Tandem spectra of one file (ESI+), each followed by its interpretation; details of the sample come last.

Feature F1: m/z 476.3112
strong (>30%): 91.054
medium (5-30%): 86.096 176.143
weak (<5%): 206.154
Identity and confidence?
[M+H]+ of C26H41N3O5; a weak lead is CC(C)CC(C=O)NC(=O)C(CC(C)C)NC(=O)C(CC(C)C)NC(=O)OCc1ccccc1 or something close to it. (p = 0.63).
Fragment ions: 86.096 = C5H12N+; 91.054 = C7H7+; 176.143 = C12H18N+
Chance of each structure for C26H41N3O5 [M+H]+: 0.63 CC(C)CC(C=O)NC(=O)C(CC(C)C)NC(=O)C(CC(C)C)NC(=O)OCc1ccccc1; 0.18 CCCCC(C=O)NC(=O)C(CC(C)C)NC(=O)C(CC(C)C)NC(=O)OCc1ccccc1; 0.19 none of these

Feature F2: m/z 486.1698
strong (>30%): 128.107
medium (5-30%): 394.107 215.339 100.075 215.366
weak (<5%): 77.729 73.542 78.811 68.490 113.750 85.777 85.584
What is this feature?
[M+H]+ of C24H25ClFN5O3, probably Canertinib, C=CC(=O)Nc1cc2c(Nc3ccc(F)c(Cl)c3)ncnc2cc1OCCCN1CCOCC1. Class: Diazanaphthalenes. (p = 0.78).
Fragment ions: 100.075 = C5H10NO+ methylene-morpholinium; 128.107 = C7H14NO+
Chance of each structure for C24H25ClFN5O3 [M+H]+: 0.78 Canertinib, C=CC(=O)Nc1cc2c(Nc3ccc(F)c(Cl)c3)ncnc2cc1OCCCN1CCOCC1; 0.22 none of these

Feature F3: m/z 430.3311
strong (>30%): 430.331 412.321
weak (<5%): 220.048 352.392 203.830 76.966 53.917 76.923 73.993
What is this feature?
Ion formula probably C27H44NO3+. (p = 0.74).
Fragment ions: 412.321 = C27H42NO2+ (loss of H2O); 430.331 = C27H44NO3+ (precursor)

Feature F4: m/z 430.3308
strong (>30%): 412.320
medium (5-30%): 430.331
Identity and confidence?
[M+H]+ of C27H43NO3, probably Peiminine, CC1CCC2N(C1)CC1C3CC4C(CC(=O)C5CC(O)CCC54C)C3CCC1C2(C)O. Class: Steroids and steroid derivatives. (p = 0.78).
Fragment ions: 412.320 = C27H42NO2+ (loss of H2O); 430.331 = C27H44NO3+ (precursor)
Chance of each structure for C27H43NO3 [M+H]+: 0.78 Peiminine, CC1CCC2N(C1)CC1C3CC4C(CC(=O)C5CC(O)CCC54C)C3CCC1C2(C)O; 0.04 CC1CCC2N(C1)CC1C3CC4CC5(C)CCC(O)CC5C(=O)C4C3CCC1C2(C)O; 0.18 none of these

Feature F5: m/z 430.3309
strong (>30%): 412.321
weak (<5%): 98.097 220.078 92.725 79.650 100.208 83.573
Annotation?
[M+H]+ of C27H43NO3; best candidate, uncertain: Peiminine, CC1CCC2N(C1)CC1C3CC4C(CC(=O)C5CC(O)CCC54C)C3CCC1C2(C)O. Class: Steroids and steroid derivatives. This scan alone may not settle the call. (p = 0.60).
Fragment ions: 412.321 = C27H42NO2+ (loss of H2O)
Chance of each structure for C27H43NO3 [M+H]+: 0.60 Peiminine, CC1CCC2N(C1)CC1C3CC4C(CC(=O)C5CC(O)CCC54C)C3CCC1C2(C)O; 0.06 CC1CCC2N(C1)CC1C3CC4C(CC5(O)OC6CCC4(C)C5C6)C3CCC1C2(C)O; 0.34 none of these

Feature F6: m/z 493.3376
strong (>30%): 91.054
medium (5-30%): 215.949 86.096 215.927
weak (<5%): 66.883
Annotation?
[M+NH4]+ of C26H41N3O5; probably CC(C)CC(C=O)NC(=O)C(CC(C)C)NC(=O)C(CC(C)C)NC(=O)OCc1ccccc1 or a near isomer. (p = 0.77).
Fragment ions: 86.096 = C5H12N+; 91.054 = C7H7+
Chance of each structure for C26H41N3O5 [M+NH4]+: 0.77 CC(C)CC(C=O)NC(=O)C(CC(C)C)NC(=O)C(CC(C)C)NC(=O)OCc1ccccc1; 0.23 none of these

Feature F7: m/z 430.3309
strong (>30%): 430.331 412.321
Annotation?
[M+H]+ of C27H43NO3; best candidate, uncertain: Peiminine, CC1CCC2N(C1)CC1C3CC4C(CC(=O)C5CC(O)CCC54C)C3CCC1C2(C)O. Class: Steroids and steroid derivatives. This scan alone may not settle the call. (p = 0.60).
Fragment ions: 412.321 = C27H42NO2+ (loss of H2O); 430.331 = C27H44NO3+ (precursor)
Chance of each structure for C27H43NO3 [M+H]+: 0.60 Peiminine, CC1CCC2N(C1)CC1C3CC4C(CC(=O)C5CC(O)CCC54C)C3CCC1C2(C)O; 0.06 CC1CCC2N(C1)CC1C3CC4C(CC5(O)OC6CCC4(C)C5C6)C3CCC1C2(C)O; 0.34 none of these

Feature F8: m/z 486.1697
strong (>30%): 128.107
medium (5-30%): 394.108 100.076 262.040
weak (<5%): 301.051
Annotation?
[M+H]+ of C24H25ClFN5O3, probably Canertinib, C=CC(=O)Nc1cc2c(Nc3ccc(F)c(Cl)c3)ncnc2cc1OCCCN1CCOCC1. Class: Diazanaphthalenes. (p = 0.78).
Fragment ions: 100.076 = C5H10NO+ methylene-morpholinium; 128.107 = C7H14NO+; 394.108 = C17H18ClFN5O3+ (loss of C7H8)
Chance of each structure for C24H25ClFN5O3 [M+H]+: 0.78 Canertinib, C=CC(=O)Nc1cc2c(Nc3ccc(F)c(Cl)c3)ncnc2cc1OCCCN1CCOCC1; 0.22 none of these
